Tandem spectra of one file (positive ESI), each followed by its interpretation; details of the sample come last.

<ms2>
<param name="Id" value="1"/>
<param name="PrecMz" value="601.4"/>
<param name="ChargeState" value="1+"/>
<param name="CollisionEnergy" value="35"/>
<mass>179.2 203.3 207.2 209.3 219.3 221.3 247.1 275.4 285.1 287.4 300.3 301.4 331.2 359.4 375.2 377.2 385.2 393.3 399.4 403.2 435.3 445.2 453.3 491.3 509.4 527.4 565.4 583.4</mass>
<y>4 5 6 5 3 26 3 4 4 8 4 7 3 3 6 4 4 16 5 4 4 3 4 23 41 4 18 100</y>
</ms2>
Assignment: Ion formula probably C40H57O4+. This spectrum alone may not be enough to confirm it. Observed at 45.4 min.

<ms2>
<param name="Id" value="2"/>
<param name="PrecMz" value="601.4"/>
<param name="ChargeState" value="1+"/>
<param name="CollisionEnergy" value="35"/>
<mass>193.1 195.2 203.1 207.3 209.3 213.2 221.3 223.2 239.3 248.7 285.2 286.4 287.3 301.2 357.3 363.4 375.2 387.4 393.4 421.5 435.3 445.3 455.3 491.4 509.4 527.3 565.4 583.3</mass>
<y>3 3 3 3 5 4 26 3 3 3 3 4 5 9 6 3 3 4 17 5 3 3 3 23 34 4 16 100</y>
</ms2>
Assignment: Ion formula probably C40H57O4+. This spectrum alone may not be enough to confirm it. Observed at 45.2 min.

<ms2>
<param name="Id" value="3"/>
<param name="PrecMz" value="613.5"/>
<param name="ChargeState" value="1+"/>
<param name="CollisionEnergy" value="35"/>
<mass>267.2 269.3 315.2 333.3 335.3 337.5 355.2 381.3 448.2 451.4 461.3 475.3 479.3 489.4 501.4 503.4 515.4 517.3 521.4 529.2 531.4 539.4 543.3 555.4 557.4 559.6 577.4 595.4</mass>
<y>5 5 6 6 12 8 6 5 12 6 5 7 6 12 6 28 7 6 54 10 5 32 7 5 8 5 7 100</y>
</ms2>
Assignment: Ion formula probably C39H65O5+. This spectrum alone may not be enough to confirm it. Observed at 44.8 min.

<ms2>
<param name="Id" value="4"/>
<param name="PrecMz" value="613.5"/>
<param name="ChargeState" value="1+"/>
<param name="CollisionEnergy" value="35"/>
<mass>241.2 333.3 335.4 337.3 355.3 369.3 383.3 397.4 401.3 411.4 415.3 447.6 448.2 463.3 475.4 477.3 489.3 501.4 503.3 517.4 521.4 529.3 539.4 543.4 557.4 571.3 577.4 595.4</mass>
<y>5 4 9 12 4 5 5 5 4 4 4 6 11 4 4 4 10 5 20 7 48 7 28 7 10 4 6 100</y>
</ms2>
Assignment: Ion formula probably C39H65O5+. This spectrum alone may not be enough to confirm it. Observed at 45.0 min.

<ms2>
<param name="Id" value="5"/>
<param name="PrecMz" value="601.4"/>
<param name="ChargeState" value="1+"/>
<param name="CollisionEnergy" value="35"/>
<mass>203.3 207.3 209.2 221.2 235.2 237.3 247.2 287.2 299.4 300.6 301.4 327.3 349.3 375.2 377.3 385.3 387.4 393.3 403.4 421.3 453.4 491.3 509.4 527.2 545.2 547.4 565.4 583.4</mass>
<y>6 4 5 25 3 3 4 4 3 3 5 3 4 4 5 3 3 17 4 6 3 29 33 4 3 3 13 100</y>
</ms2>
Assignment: Ion formula probably C40H57O4+. This spectrum alone may not be enough to confirm it. Observed at 45.3 min.

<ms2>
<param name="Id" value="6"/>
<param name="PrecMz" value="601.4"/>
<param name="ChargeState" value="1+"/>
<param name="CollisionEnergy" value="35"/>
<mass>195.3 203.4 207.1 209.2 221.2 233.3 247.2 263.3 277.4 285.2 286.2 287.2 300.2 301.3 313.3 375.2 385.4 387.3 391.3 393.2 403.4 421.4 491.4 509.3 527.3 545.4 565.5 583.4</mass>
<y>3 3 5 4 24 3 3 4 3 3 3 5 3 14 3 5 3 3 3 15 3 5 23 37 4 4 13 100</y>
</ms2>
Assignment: Ion formula probably C40H57O4+. This spectrum alone may not be enough to confirm it. Observed at 45.5 min.

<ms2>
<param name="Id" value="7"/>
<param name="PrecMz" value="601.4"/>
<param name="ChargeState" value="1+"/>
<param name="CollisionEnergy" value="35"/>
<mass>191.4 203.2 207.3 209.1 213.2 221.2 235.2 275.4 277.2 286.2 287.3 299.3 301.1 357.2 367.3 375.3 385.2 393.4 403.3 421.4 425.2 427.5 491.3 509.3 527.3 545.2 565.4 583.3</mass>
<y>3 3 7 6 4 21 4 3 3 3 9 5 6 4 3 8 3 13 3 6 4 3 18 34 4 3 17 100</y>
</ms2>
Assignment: Ion formula probably C40H57O4+. This spectrum alone may not be enough to confirm it. Observed at 45.1 min.

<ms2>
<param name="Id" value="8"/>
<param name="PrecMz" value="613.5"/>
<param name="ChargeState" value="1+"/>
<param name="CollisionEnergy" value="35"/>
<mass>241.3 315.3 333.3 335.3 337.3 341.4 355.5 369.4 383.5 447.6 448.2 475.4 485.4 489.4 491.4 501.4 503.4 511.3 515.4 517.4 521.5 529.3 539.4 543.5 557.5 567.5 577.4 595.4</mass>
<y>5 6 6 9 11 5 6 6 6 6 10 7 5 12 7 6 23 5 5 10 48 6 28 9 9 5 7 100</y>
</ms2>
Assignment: Ion formula probably C39H65O5+. This spectrum alone may not be enough to confirm it. Observed at 44.9 min.

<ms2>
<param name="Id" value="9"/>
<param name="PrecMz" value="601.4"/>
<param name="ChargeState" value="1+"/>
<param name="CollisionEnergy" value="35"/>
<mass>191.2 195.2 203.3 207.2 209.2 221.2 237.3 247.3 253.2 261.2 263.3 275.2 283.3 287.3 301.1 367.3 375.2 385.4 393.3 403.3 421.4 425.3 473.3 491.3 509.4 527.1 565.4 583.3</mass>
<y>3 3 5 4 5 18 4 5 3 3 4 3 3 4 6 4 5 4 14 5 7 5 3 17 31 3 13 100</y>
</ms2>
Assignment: Ion formula probably C40H57O4+. This spectrum alone may not be enough to confirm it. Observed at 45.1 min.

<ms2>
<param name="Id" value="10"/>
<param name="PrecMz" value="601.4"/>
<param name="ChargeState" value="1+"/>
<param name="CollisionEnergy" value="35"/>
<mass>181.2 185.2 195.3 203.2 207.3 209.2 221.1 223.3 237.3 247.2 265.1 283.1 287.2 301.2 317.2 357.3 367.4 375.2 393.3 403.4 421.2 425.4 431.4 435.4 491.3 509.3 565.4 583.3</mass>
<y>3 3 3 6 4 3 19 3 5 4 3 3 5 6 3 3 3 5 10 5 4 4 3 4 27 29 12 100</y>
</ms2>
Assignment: Ion formula probably C40H57O4+. This spectrum alone may not be enough to confirm it. Observed at 45.0 min.

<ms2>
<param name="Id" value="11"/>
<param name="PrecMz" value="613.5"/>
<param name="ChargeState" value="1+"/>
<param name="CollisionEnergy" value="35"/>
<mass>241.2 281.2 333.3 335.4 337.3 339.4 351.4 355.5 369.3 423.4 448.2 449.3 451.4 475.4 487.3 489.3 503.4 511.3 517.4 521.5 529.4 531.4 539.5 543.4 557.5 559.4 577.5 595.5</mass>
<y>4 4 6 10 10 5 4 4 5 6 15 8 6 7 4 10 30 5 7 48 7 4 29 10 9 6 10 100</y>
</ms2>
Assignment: Ion formula probably C39H65O5+. Observed at 45.1 min.

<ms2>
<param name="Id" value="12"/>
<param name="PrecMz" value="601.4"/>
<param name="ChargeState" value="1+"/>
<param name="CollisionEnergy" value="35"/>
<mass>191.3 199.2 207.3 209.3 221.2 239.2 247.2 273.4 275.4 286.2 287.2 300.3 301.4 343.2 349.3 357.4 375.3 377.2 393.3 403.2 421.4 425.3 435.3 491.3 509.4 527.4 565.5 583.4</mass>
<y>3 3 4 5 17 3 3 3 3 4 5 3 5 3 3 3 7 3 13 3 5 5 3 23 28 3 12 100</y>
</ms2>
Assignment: Ion formula probably C40H57O4+. This spectrum alone may not be enough to confirm it. Observed at 45.4 min.

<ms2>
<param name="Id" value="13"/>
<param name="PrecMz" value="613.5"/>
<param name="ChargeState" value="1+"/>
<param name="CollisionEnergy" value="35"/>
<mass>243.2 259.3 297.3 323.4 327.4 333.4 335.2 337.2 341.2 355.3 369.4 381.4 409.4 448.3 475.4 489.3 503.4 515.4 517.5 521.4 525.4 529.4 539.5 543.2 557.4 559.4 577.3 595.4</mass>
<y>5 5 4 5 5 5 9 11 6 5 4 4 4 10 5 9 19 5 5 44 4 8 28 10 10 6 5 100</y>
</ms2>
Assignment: Ion formula probably C39H65O5+. This spectrum alone may not be enough to confirm it. Observed at 44.8 min.

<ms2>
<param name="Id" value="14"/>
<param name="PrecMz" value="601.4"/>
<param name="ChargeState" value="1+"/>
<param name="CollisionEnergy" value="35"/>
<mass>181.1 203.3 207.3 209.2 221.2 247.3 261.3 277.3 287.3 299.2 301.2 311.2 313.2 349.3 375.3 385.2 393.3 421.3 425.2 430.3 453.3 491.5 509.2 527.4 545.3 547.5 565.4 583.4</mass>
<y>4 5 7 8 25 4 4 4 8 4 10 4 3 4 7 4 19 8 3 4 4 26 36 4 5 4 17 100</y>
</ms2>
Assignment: Ion formula probably C40H57O4+. This spectrum alone may not be enough to confirm it. Observed at 45.2 min.

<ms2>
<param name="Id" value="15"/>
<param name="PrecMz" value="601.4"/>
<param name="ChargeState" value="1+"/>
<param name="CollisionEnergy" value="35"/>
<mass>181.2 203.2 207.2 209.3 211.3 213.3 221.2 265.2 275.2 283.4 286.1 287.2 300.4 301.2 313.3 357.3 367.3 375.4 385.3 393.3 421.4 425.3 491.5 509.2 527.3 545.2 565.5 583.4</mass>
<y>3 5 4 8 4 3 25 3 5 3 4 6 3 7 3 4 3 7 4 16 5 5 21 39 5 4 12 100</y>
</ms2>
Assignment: Ion formula probably C40H57O4+. This spectrum alone may not be enough to confirm it. Observed at 45.0 min.

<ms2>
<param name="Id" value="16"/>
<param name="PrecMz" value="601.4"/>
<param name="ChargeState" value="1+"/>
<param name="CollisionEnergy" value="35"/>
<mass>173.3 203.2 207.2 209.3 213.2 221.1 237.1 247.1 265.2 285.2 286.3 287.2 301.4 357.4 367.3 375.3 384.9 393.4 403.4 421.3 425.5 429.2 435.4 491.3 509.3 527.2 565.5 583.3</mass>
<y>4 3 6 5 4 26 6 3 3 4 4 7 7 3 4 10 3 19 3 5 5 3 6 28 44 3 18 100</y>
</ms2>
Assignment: Ion formula probably C40H57O4+. This spectrum alone may not be enough to confirm it. Observed at 45.5 min.

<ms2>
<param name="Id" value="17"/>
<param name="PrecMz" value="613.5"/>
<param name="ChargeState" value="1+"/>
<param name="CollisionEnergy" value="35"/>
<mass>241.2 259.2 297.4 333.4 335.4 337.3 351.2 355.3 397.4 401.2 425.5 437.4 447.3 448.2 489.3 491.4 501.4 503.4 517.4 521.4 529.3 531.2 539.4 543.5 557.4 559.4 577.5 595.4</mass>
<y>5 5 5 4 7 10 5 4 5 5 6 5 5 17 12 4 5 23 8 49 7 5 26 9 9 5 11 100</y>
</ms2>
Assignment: Ion formula probably C39H65O5+. This spectrum alone may not be enough to confirm it. Observed at 44.9 min.

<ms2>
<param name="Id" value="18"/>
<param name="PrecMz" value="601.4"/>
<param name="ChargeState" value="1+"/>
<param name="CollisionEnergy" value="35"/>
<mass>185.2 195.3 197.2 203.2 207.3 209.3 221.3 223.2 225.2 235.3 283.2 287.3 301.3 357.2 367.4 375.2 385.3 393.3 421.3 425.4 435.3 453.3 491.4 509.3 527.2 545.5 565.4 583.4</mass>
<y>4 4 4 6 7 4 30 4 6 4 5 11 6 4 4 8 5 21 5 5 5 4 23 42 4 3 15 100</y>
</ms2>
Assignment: Ion formula probably C40H57O4+. This spectrum alone may not be enough to confirm it. Observed at 45.3 min.

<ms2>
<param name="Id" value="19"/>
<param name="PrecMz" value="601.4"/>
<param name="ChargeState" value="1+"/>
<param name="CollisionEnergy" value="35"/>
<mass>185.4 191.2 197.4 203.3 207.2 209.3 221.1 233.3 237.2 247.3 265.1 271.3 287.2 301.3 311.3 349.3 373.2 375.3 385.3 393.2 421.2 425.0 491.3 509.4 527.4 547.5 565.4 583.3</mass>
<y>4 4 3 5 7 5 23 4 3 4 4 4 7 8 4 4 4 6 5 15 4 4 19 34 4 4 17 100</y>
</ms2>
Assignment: Ion formula probably C40H57O4+. This spectrum alone may not be enough to confirm it. Observed at 45.2 min.

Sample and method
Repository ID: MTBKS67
